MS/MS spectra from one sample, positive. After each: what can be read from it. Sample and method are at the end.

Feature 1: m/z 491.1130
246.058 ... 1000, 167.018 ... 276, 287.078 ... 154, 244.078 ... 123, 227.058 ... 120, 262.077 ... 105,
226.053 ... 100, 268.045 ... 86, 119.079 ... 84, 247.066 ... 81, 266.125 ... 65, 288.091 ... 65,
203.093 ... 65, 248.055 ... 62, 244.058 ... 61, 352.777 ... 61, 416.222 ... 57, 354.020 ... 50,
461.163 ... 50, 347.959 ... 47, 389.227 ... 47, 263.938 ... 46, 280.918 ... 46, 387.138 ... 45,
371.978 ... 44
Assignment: Tentatively 4-(2-acetamidoethyl)benzenesulfonyl fluoride, CC(=O)NCCc1ccc(S(=O)(=O)F)cc1 (C10H12FNO3S, [2M+H]+). Another ion of the same compound would help confirm this. Retention 3.6 min.
Peak formulas, by exact mass: 167.018 = C5H8FO3S+; 203.093 = C10H19S2+

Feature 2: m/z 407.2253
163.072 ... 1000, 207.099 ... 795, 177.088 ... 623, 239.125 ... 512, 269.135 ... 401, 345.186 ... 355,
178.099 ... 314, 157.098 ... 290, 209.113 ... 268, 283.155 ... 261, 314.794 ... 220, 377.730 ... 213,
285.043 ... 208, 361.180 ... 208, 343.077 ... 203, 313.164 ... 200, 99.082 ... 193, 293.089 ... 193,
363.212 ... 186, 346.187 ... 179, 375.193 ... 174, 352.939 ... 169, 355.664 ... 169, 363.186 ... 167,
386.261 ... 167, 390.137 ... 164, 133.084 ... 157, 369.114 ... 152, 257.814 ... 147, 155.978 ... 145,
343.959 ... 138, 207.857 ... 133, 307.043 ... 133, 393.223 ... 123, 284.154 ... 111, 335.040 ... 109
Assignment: Ion C15H31N6O7+, likely [M+H]+ of C15H30N6O7; structure open. This scan alone may not settle the call. Retention 3.6 min.
Candidates for C15H30N6O7 [M+H]+, with the chance of each: COCOCN(COC)c1nc(N(CO)COC)nc(N(COC)COC)n1 31%; none of these 69%
Peak formulas, by exact mass: 157.098 = C7H13N2O2+; 163.072 = C6H7N6+; 239.125 = C8H19N2O6+; 269.135 = C9H21N2O7+; 313.164 = C14H23N3O5+•; 345.186 = C13H25N6O5+ loss of C2H6O2; 346.187 = C14H26N4O6+•; 361.180 = C13H25N6O6+ loss of C2H6O; 363.186 = C14H27N4O7+ loss of CH4N2

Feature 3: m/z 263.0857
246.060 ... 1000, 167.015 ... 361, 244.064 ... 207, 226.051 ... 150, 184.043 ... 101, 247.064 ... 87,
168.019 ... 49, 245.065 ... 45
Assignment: [M+NH4]+ of C10H12FNO3S, probably 4-(2-acetamidoethyl)benzenesulfonyl fluoride, CC(=O)NCCc1ccc(S(=O)(=O)F)cc1. Class: Benzene and substituted derivatives. Retention 3.5 min.
Candidates for C10H12FNO3S [M+NH4]+, with the chance of each: 4-(2-acetamidoethyl)benzenesulfonyl fluoride, CC(=O)NCCc1ccc(S(=O)(=O)F)cc1 74%; none of these 26%
Peak formulas, by exact mass: 167.015 = C8H7O2S+ loss of C2H9FN2O; 246.060 = C10H13FNO3S+ loss of NH3

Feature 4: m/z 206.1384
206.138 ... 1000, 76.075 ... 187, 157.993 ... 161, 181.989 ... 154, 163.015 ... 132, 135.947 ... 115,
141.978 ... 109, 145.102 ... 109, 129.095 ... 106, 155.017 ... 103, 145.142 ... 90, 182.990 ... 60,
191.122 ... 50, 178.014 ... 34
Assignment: The ion is C9H20NO4+. This scan alone may not settle the call. Retention 3.8 min.

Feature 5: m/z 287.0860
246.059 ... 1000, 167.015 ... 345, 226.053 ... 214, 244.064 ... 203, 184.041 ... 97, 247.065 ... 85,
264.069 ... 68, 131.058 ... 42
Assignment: Ion formula probably C12H16FN2O3S+. Another ion of the same compound would help confirm this. Retention 3.5 min.
Peak formulas, by exact mass: 167.015 = C8H7O2S+; 184.041 = C8H7FNO3+; 226.053 = C10H12NO3S+ loss of C2H4FN; 246.059 = C10H13FNO3S+ loss of C2H3N

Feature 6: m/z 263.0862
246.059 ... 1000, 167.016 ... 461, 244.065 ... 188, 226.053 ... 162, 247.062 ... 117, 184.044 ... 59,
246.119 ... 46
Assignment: [M+NH4]+ of C10H12FNO3S, probably 4-(2-acetamidoethyl)benzenesulfonyl fluoride, CC(=O)NCCc1ccc(S(=O)(=O)F)cc1. Class: Benzene and substituted derivatives. Retention 3.6 min.
Candidates for C10H12FNO3S [M+NH4]+, with the chance of each: 4-(2-acetamidoethyl)benzenesulfonyl fluoride, CC(=O)NCCc1ccc(S(=O)(=O)F)cc1 74%; none of these 26%
Peak formulas, by exact mass: 184.044 = C5H11FNO3S+ loss of C5H5N; 246.059 = C10H13FNO3S+ loss of NH3

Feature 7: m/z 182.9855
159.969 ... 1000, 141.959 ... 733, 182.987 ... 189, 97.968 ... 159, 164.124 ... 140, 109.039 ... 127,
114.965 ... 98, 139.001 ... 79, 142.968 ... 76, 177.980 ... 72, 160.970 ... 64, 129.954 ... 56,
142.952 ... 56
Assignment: Reads as inorganic or metal-containing ion. Retention 3.8 min.

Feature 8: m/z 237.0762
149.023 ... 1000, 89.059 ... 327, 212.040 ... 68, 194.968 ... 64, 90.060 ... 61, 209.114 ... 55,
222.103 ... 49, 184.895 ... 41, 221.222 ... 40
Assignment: Ion C12H13O5+, likely [M+H]+ of C12H12O5; structure open. This scan alone may not settle the call. Retention 3.5 min.
Peak formulas, by exact mass: 89.059 = C4H9O2+; 149.023 = C8H5O3+ loss of C4H8O2

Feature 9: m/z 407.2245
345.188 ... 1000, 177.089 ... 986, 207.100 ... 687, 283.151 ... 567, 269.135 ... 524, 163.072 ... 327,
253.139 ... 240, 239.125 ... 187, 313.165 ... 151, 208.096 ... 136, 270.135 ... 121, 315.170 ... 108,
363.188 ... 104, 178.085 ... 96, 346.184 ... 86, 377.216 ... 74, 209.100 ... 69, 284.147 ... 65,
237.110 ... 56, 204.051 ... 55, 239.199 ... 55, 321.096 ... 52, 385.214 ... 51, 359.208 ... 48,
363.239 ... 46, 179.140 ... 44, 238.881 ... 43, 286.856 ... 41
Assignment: Ion C15H31N6O7+, likely [M+H]+ of C15H30N6O7; structure open. Retention 3.6 min.
Candidates for C15H30N6O7 [M+H]+, with the chance of each: COCOCN(COC)c1nc(N(CO)COC)nc(N(COC)COC)n1 49%; none of these 51%
Peak formulas, by exact mass: 177.089 = C9H11N3O+•; 179.140 = C7H19N2O3+; 208.096 = C11H14NO3+; 239.125 = C8H19N2O6+; 253.139 = C9H21N2O6+; 269.135 = C9H21N2O7+; 283.151 = C10H23N2O7+; 345.188 = C13H25N6O5+ loss of C2H6O2; 363.188 = C14H27N4O7+ loss of CH4N2; 377.216 = C14H29N6O6+ loss of CH2O

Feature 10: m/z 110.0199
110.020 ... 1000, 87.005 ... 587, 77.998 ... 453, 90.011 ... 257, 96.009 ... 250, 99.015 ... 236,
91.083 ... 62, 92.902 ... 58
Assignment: Probably not a sample metabolite as such: magnesium adduct ion, MgC2H7O2Na+. Retention 3.7 min.

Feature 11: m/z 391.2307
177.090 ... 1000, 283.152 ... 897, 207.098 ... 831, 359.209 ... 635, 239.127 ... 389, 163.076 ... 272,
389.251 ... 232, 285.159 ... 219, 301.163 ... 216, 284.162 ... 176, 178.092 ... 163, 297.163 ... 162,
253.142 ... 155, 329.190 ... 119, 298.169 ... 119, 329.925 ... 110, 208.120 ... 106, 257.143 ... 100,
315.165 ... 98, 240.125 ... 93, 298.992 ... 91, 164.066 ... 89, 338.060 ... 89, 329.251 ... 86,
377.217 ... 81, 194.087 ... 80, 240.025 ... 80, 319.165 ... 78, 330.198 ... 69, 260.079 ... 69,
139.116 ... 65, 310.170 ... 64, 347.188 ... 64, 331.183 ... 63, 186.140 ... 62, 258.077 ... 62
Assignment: [M+H]+ of C15H30N6O6, probably Hexa(methoxymethyl)melamine, COCN(COC)c1nc(N(COC)COC)nc(N(COC)COC)n1. Retention 3.8 min.
Candidates for C15H30N6O6 [M+H]+, with the chance of each: Hexa(methoxymethyl)melamine, COCN(COC)c1nc(N(COC)COC)nc(N(COC)COC)n1 75%; none of these 25%
Peak formulas, by exact mass: 163.076 = C10H11O2+; 164.066 = C4H10N3O4+; 177.090 = C11H13O2+; 208.120 = C9H14N5O+; 283.152 = C13H21N3O4+•; 284.162 = C13H22N3O4+; 301.163 = C11H21N6O4+ loss of C4H10O2; 310.170 = C10H24N5O6+ loss of C5H7N; 315.165 = C13H23N4O5+ loss of C2H8N2O; 377.217 = C14H29N6O6+ loss of CH2

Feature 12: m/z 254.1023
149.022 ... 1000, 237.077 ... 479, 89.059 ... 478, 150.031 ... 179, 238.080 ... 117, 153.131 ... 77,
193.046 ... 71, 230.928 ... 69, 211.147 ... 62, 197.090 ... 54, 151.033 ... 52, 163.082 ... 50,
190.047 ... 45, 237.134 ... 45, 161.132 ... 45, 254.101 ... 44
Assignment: Ion formula probably C12H16NO5+. This scan alone may not settle the call. Retention 3.5 min.

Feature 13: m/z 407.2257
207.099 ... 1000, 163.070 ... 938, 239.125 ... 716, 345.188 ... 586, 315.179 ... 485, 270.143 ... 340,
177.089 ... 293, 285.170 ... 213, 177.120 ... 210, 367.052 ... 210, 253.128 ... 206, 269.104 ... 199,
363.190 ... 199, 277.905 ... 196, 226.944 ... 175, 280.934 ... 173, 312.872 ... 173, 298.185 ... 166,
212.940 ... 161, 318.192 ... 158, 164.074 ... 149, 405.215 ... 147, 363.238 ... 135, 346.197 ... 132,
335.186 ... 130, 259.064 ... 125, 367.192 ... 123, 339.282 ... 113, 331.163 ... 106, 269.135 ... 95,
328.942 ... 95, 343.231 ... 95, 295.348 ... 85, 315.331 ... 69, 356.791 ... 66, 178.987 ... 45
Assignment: Ion C15H31N6O7+, likely [M+H]+ of C15H30N6O7; structure open. This scan alone may not settle the call. Retention 3.7 min.
Candidates for C15H30N6O7 [M+H]+, with the chance of each: COCOCN(COC)c1nc(N(CO)COC)nc(N(COC)COC)n1 31%; none of these 69%
Peak formulas, by exact mass: 177.089 = C7H9N6+; 239.125 = C8H19N2O6+; 253.128 = C10H21O7+; 269.135 = C9H21N2O7+; 345.188 = C13H25N6O5+ loss of C2H6O2; 363.190 = C14H27N4O7+ loss of CH4N2; 367.192 = C12H27N6O7+ loss of C3H4

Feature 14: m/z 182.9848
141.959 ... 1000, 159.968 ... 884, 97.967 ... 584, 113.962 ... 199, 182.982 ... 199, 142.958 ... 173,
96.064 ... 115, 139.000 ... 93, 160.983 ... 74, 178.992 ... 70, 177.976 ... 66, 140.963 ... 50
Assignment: Reads as inorganic or metal-containing ion. Retention 3.8 min.

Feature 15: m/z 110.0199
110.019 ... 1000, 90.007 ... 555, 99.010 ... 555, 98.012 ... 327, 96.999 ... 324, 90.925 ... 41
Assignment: Probably not a sample metabolite as such: magnesium adduct ion, MgC2H7O2Na+. This scan alone may not settle the call. Retention 3.7 min.

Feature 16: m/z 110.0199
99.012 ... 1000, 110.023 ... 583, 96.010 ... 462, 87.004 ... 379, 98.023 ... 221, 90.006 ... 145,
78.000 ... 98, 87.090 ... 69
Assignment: Probably not a sample metabolite as such: magnesium adduct ion, MgC2H7O2Na+. This scan alone may not settle the call. Retention 3.7 min.

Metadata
Organism or sample type: Homo sapiens
MS platform: maXis
Material: saliva
Clinical group: severe dental caries
Method: C18 reverse phase, ESI positive, maXis
Extract: methanol-water (4:1)
Dentition stage: Mixed
Data set: Children Saliva
Keywords: Saliva Childhood Caries Health
